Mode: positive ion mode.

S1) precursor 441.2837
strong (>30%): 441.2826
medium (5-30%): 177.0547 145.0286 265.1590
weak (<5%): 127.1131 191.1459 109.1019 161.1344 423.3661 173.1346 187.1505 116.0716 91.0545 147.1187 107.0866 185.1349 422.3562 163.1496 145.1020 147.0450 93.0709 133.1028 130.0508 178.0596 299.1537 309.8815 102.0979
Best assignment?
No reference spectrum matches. No confident formula. Fragments with one fitting formula: 145.1020 C11H13+, 116.0716 C5H10NO2+, 109.1019 C8H13+, 107.0866 C8H11+, 91.0545 C7H7+. Retention time: 239 s.

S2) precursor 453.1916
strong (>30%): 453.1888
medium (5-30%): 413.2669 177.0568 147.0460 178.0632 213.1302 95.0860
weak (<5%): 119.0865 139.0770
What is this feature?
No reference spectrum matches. No confident formula. Fragments with one fitting formula: 119.0865 C9H11+, 95.0860 C7H11+. Retention time: 240 s.

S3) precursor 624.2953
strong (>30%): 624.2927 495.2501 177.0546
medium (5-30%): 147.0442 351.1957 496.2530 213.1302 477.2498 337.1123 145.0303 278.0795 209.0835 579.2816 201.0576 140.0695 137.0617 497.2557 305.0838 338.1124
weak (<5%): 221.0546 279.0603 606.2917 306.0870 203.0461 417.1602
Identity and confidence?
Best ion formula, uncertain: C28H47N3NaO9S+. This scan alone may not settle the call. (p = 0.69). Retention time: 246 s.
Peaks:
  140.0695 C7H10NO2+
  147.0442 C9H7O2+
  177.0546 C10H9O3+
  201.0576 C9H13O3S+
  209.0835 C8H17O4S+
  213.1302 C12H21OS+
  337.1123 C17H21O5S+
  417.1602 C19H29O8S+
  495.2501 C23H40N2NaO6S+
  624.2927 C28H47N3NaO9S+ precursor

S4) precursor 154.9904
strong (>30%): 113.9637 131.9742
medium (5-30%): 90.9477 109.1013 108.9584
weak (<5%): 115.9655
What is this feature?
Likely inorganic or metal-containing ion. (p = 0.80). Retention time: 241 s.

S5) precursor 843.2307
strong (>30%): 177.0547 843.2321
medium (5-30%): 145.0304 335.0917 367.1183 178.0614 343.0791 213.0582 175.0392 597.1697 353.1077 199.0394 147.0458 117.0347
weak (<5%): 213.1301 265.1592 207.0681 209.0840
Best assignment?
Tentatively COc1cc(C=CC(=O)OCC2OC(COC(C)=O)(OC3OC(COC(C)=O)C(O)C(O)C3OC(C)=O)C(OC(=O)C=Cc3ccc(O)c(OC)c3)C2O)ccc1O or a related isomer (C38H44O20, [M+Na]+). This scan alone may not settle the call. (p = 0.52). Retention time: 236 s.
Peaks:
  175.0392 C10H7O3+
  177.0547 C10H9O3+
  178.0614 C10H10O3+•
  199.0394 C12H7O3+
  265.1592 C19H21O+
  335.0917 C20H15O5+
  367.1183 C21H19O6+
  843.2321 C38H44NaO20+ precursor

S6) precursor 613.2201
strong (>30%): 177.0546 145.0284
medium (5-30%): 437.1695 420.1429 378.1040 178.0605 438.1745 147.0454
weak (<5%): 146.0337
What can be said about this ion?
Best ion formula, uncertain: C34H33N2O9+. (p = 0.63). Retention time: 242 s.
Peaks:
  145.0284 C9H5O2+
  177.0546 C10H9O3+
  378.1040 C17H18N2O8+•
  420.1429 C24H22NO6+
  437.1695 C24H25N2O6+

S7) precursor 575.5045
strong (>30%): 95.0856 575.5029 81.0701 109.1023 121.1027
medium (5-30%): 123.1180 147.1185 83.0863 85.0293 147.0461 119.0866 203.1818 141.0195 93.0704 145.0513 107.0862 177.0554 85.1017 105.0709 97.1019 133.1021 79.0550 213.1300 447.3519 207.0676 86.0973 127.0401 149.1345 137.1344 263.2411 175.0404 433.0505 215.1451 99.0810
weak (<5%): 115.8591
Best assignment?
Likely formula C37H68O5 ([M+H-H2O]+, ion C37H67O4+). Class: Glycerolipids. (p = 0.88). Retention time: 240 s.
Peaks:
  79.0550 C6H7+
  81.0701 C6H9+
  83.0863 C6H11+
  85.0293 C4H5O2+
  85.1017 C6H13+
  93.0704 C7H9+
  95.0856 C7H11+
  97.1019 C7H13+
  99.0810 C6H11O+
  105.0709 C8H9+
  107.0862 C8H11+
  109.1023 C8H13+
  119.0866 C9H11+
  127.0401 C6H7O3+
  133.1021 C10H13+
  177.0554 C10H9O3+
  575.5029 C37H67O4+ precursor

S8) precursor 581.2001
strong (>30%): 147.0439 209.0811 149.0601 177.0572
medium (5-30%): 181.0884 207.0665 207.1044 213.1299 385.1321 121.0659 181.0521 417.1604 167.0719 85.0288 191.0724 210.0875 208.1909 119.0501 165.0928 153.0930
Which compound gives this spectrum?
Best ion formula, uncertain: C31H33O11+. (p = 0.51). Retention time: 247 s.
Peaks:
  85.0288 C4H5O2+
  119.0501 C8H7O+
  121.0659 C8H9O+
  147.0439 C9H7O2+
  149.0601 C9H9O2+
  207.0665 C11H11O4+
  209.0811 C11H13O4+

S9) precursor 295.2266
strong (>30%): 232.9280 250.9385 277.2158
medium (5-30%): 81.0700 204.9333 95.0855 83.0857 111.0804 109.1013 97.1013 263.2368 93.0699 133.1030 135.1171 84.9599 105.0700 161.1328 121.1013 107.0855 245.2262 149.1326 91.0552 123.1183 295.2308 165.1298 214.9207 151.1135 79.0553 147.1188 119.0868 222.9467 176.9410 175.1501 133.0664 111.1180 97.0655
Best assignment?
Best ion formula, uncertain: C18H31O3+. Retention time: 247 s.

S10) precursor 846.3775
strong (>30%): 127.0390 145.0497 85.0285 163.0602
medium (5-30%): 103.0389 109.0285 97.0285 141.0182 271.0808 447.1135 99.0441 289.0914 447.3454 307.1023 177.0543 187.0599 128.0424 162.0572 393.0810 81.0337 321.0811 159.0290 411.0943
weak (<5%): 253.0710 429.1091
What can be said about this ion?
Best ion formula, uncertain: C39H60NO19+. (p = 0.51). Retention time: 235 s.
Peaks:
  81.0337 C5H5O+
  85.0285 C4H5O2+
  97.0285 C5H5O2+
  99.0441 C5H7O2+
  103.0389 C4H7O3+
  109.0285 C6H5O2+
  127.0390 C6H7O3+
  141.0182 C6H5O4+
  145.0497 C6H9O4+
  159.0290 C6H7O5+
  163.0602 C6H11O5+
  177.0543 C10H9O3+
  187.0599 C8H11O5+
  253.0710 C12H13O6+
  271.0808 C12H15O7+
  289.0914 C12H17O8+
  307.1023 C12H19O9+
  321.0811 C12H17O10+
  393.0810 C18H17O10+
  411.0943 C18H19O11+
  429.1091 C11H25O17+
  447.1135 C18H23O13+
  447.3454 C28H47O4+

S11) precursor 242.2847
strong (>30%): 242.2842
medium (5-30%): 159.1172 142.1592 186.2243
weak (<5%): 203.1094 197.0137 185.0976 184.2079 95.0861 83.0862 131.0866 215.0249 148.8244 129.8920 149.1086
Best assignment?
Composition C16H36N+; not identified further. Retention time: 239 s.

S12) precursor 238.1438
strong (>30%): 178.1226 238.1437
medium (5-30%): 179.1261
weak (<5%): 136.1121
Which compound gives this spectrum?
Likely formula C13H19NO3 ([M+H]+, ion C13H20NO3+). (p = 0.85). Retention time: 248 s.
Peaks:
  136.1121 C9H14N+
  178.1226 C11H16NO+ (C2H4O2 lost)
  238.1437 C13H20NO3+ precursor

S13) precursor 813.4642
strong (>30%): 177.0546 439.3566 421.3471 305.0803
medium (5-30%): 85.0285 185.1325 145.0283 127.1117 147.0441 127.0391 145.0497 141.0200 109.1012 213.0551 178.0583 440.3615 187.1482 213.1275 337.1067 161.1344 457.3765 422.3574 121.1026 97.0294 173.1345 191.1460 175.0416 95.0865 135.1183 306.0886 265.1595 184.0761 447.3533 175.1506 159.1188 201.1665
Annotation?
Likely formula C42H68O15 ([M+H]+, ion C42H69O15+). (p = 0.89). Retention time: 238 s.
Peaks:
  85.0285 C4H5O2+
  95.0865 C7H11+
  97.0294 C5H5O2+
  109.1012 C8H13+
  127.0391 C6H7O3+
  127.1117 C8H15O+
  145.0283 C9H5O2+
  145.0497 C6H9O4+
  147.0441 C9H7O2+
  177.0546 C10H9O3+
  185.1325 C14H17+
  187.1482 C14H19+
  213.0551 C13H9O3+
  213.1275 C15H17O+
  265.1595 C19H21O+
  305.0803 C19H13O4+
  337.1067 C20H17O5+
  421.3471 C30H45O+
  439.3566 C30H47O2+

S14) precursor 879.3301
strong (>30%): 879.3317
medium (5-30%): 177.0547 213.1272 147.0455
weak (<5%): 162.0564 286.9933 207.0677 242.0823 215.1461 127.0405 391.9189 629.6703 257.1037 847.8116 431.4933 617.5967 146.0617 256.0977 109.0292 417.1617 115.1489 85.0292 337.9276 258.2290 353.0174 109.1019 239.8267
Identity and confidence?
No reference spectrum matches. No confident formula. Fragments with one fitting formula: 115.1489 C8H19+, 109.1019 C8H13+, 109.0292 C6H5O2+, 85.0292 C4H5O2+. Retention time: 244 s.

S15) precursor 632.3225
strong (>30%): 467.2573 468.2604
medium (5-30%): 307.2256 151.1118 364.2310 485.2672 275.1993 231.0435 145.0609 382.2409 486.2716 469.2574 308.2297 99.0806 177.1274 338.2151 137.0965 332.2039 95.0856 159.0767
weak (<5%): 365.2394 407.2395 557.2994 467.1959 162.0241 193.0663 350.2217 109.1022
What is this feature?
Best ion formula, uncertain: C29H50N3O10S+. This scan alone may not settle the call. (p = 0.79). Retention time: 240 s.
Peaks:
  95.0856 C7H11+
  99.0806 C6H11O+
  109.1022 C8H13+
  137.0965 C9H13O+
  145.0609 C5H9N2O3+
  151.1118 C10H15O+
  159.0767 C6H11N2O3+
  177.1274 C12H17O+
  332.2039 C20H30NOS+
  382.2409 C21H36NO3S+
  467.1959 C20H35O10S+

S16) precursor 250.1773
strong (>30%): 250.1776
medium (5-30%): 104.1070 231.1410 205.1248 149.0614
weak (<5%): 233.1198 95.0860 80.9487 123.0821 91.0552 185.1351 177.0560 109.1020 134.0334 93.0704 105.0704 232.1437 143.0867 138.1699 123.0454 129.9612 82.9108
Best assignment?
Composition C13H25NNaO2+; not identified further. Another ion of the same compound would help confirm this. Retention time: 244 s.

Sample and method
Source: Zea mays with Bacillus subtilis
MS platform: Q-Exactive
Preparation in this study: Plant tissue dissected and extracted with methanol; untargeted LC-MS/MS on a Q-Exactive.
Material: corn plant tissue
Extract: methanol
Treatment: Bacillus subtilis inoculation
Title: Corn-Bacillus Interaction V
Tags: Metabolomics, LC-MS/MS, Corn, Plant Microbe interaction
